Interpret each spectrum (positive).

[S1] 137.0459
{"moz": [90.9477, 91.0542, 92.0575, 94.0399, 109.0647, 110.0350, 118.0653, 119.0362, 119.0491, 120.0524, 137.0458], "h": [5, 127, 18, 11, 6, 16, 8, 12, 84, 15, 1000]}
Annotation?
Composition C5H5N4O+; not identified further. RT 1.2 min.

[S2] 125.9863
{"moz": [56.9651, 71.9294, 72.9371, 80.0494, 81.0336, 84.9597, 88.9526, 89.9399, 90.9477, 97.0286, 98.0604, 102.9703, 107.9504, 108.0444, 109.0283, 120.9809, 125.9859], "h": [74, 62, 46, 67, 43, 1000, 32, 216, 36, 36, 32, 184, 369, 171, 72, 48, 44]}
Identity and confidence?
Reads as inorganic or metal-containing ion. Estimated probability 0.80. RT 1.1 min.

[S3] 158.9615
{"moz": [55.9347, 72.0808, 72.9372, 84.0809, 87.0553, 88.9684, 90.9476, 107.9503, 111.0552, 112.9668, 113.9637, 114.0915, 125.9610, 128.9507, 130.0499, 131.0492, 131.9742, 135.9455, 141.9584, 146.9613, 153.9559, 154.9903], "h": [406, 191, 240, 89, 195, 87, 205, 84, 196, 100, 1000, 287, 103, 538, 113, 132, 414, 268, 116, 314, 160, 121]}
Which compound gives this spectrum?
Reads as inorganic or metal-containing ion. Estimated probability 0.80. RT 1.1 min.

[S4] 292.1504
{"moz": [60.0447, 72.0809, 74.0600, 84.0445, 84.0810, 86.0966, 101.0713, 102.0550, 110.0715, 118.0863, 129.0658, 147.0764, 157.0610, 159.0278, 159.1129, 169.0968, 175.0714, 178.0586, 187.1077, 205.1182, 215.1031, 274.1394], "h": [395, 444, 38, 95, 46, 54, 48, 260, 44, 385, 371, 1000, 63, 159, 284, 95, 477, 138, 128, 477, 74, 51], "assignment": ["C2H6NO+", "C4H10N+", "", "C4H6NO+", "C5H10N+", "C5H12N+", "C4H9N2O+ (loss of C7H13NO5)", "C4H8NO2+ (loss of C7H14N2O4)", "C5H8N3+ (loss of C6H14O6)", "C5H12NO2+ (loss of C6H10N2O4)", "C5H9N2O2+ (loss of C6H13NO4)", "C5H11N2O3+ (loss of C6H11NO3)", "C6H9N2O3+ (loss of C5H13NO3)", "", "C7H15N2O2+ (loss of C4H7NO4)", "C8H13N2O2+ (loss of C3H9NO4)", "C6H11N2O4+ (loss of C5H11NO2)", "", "C8H15N2O3+ (loss of C3H7NO3)", "C8H17N2O4+ (loss of C3H5NO2)", "C9H15N2O4+ (loss of C2H7NO2)", "C11H20N3O5+ (loss of H2O)"]}
What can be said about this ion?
Tentatively Ser-Ser-Val, CC(C)C(NC(=O)C(CO)NC(=O)C(N)CO)C(=O)O or a related isomer (C11H21N3O6, [M+H]+). Estimated probability 0.51. RT 1.2 min.
Structure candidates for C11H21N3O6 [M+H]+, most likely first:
  Ser-Ser-Val, CC(C)C(NC(=O)C(CO)NC(=O)C(N)CO)C(=O)O: 0.39
  not listed: 0.61

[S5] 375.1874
{"moz": [70.0652, 72.0808, 84.0444, 84.0808, 86.0964, 102.0549, 129.0659, 129.1021, 130.0500, 133.0608, 147.0764, 147.1130, 148.0604, 157.0972, 183.1127, 187.0713, 197.1279, 201.0869, 201.1232, 215.1394, 219.0975, 259.0923], "h": [219, 942, 187, 997, 522, 312, 197, 882, 275, 354, 188, 260, 1000, 755, 373, 168, 158, 190, 614, 326, 305, 143], "assignment": ["C4H8N+", "C4H10N+", "C4H6NO+", "C5H10N+", "C5H12N+", "C4H8NO2+", "C5H9N2O2+", "C6H13N2O+", "C5H8NO3+", "C4H9N2O3+", "C5H11N2O3+", "C6H15N2O2+", "C5H10NO4+", "C7H13N2O2+", "C9H15N2O2+ (loss of C6H12N2O5)", "C7H11N2O4+ (loss of C8H16N2O3)", "C10H17N2O2+ (loss of C5H10N2O5)", "C8H13N2O4+ (loss of C7H14N2O3)", "C9H17N2O3+ (loss of C6H10N2O4)", "C10H19N2O3+ (loss of C5H8N2O4)", "C8H15N2O5+ (loss of C7H12N2O2)", "C10H15N2O6+ (loss of C5H12N2O)"]}
Annotation?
Ion formula probably C15H27N4O7+. Estimated probability 0.80. RT 1.1 min.
Structure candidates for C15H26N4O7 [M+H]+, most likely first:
  CC(NC(=O)C(NC(=O)CN)C(C)C)C(=O)NC(CCC(=O)O)C(=O)O: 0.22
  Val-Glu-Gln, CC(C)C(N)C(=O)NC(CCC(=O)O)C(=O)NC(CCC(N)=O)C(=O)O: 0.08
  Val-Gln-Glu, CC(C)C(N)C(=O)NC(CCC(N)=O)C(=O)NC(CCC(=O)O)C(=O)O: 0.06
  CC(NC(=O)CNC(=O)C(N)C(C)C)C(=O)NC(CCC(=O)O)C(=O)O (in silico): 0.03
  not listed: 0.61

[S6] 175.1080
{"moz": [55.0546, 60.0559, 70.0652, 72.0809, 112.0870, 114.1026, 116.0706, 118.0862, 129.1022, 130.0975, 157.1086, 158.0925], "h": [33, 984, 986, 968, 108, 37, 1000, 560, 601, 402, 85, 407], "assignment": ["", "", "C4H8N+ (loss of C3H7NO3)", "C4H10N+ (loss of C3H5NO3)", "", "", "C5H10NO2+ (loss of C2H5NO)", "C5H12NO2+ (loss of C2H3NO)", "C6H13N2O+ (loss of CH2O2)", "", "", ""]}
Which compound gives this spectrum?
Tentatively Gly-Val, CC(C)C(NC(=O)CN)C(=O)O or a related isomer (C7H14N2O3, [M+H]+). Class: Carboxylic acids and derivatives. Estimated probability 0.50. RT 1.2 min.
Structure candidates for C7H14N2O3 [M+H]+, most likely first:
  Gly-Val, CC(C)C(NC(=O)CN)C(=O)O: 0.50
  not listed: 0.50

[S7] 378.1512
{"moz": [72.0808, 74.0601, 84.0444, 101.0710, 102.0549, 120.0655, 129.1022, 130.0498, 140.0705, 148.0604, 159.0760, 167.0810, 168.0654, 170.0442, 185.0920, 195.0763, 203.1025, 204.1057, 213.0868, 231.0976, 241.0817, 259.0924], "h": [127, 286, 272, 99, 238, 207, 45, 81, 220, 150, 87, 67, 217, 48, 177, 80, 1000, 51, 137, 367, 154, 226], "assignment": ["C4H10N+", "C3H8NO+", "C4H6NO+", "C4H9N2O+", "C4H8NO2+", "C4H10NO3+", "C6H13N2O+", "C5H8NO3+", "C7H10NO2+", "C5H10NO4+", "C6H11N2O3+", "C8H11N2O2+", "C8H10NO3+", "C7H8NO4+", "C8H13N2O3+ (loss of C6H11NO6)", "C9H11N2O3+ (loss of C5H13NO6)", "C8H15N2O4+ (loss of C6H9NO5)", "", "C9H13N2O4+ (loss of C5H11NO5)", "C9H15N2O5+ (loss of C5H9NO4)", "C10H13N2O5+ (loss of C4H11NO4)", "C10H15N2O6+ (loss of C4H9NO3)"]}
Which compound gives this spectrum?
Tentatively Thr-Glu-Glu, CC(O)C(N)C(=O)NC(CCC(=O)O)C(=O)NC(CCC(=O)O)C(=O)O or a related isomer (C14H23N3O9, [M+H]+). Estimated probability 0.52. RT 1.2 min.
Structure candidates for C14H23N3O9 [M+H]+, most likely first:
  Thr-Glu-Glu, CC(O)C(N)C(=O)NC(CCC(=O)O)C(=O)NC(CCC(=O)O)C(=O)O: 0.35
  not listed: 0.65

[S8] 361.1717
{"moz": [69.0701, 72.0808, 86.0964, 87.0553, 129.1022, 134.0443, 183.1129, 187.1075, 189.0506, 200.1388, 211.1075, 213.0503, 214.0345, 228.1342, 230.0762, 231.0610, 248.0876], "h": [35, 43, 1000, 104, 64, 30, 90, 56, 83, 50, 59, 43, 114, 60, 31, 203, 238], "assignment": ["", "C4H10N+", "C5H12N+", "C3H7N2O+", "C6H13N2O+", "", "C9H15N2O2+ (loss of C5H10N2O5)", "C8H15N2O3+ (loss of C6H10N2O4)", "C6H9N2O5+ (loss of C8H16N2O2)", "C9H18N3O2+ (loss of C5H7NO5)", "C10H15N2O3+ (loss of C4H10N2O4)", "C8H9N2O5+ (loss of C6H16N2O2)", "C8H8NO6+ (loss of C6H17N3O)", "C10H18N3O3+ (loss of C4H7NO4)", "", "C8H11N2O6+ (loss of C6H14N2O)", "C8H14N3O6+ (loss of C6H11NO)"]}
What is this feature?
C14H25N4O7+; most likely C14H24N4O7 as [M+H]+. No structure assigned. Class: Polypeptides. Estimated probability 0.96. RT 1.1 min.
Structure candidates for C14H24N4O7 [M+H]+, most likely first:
  Leu-Asn-Asp, CC(C)CC(N)C(=O)NC(CC(N)=O)C(=O)NC(CC(=O)O)C(=O)O: 0.11
  Ile-Asn-Asp, CCC(C)C(N)C(=O)NC(CC(N)=O)C(=O)NC(CC(=O)O)C(=O)O: 0.06
  not listed: 0.83

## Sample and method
Organism listed for the study: Mammalia
Mass spectrometer: Q Exactive
Preparation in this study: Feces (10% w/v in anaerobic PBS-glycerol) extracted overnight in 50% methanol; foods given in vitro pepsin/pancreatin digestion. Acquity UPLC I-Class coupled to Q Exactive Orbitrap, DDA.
Extract: 50% methanol
Method: LC-MS/MS, Q Exactive, DDA
Material: in vitro digested food
Dataset: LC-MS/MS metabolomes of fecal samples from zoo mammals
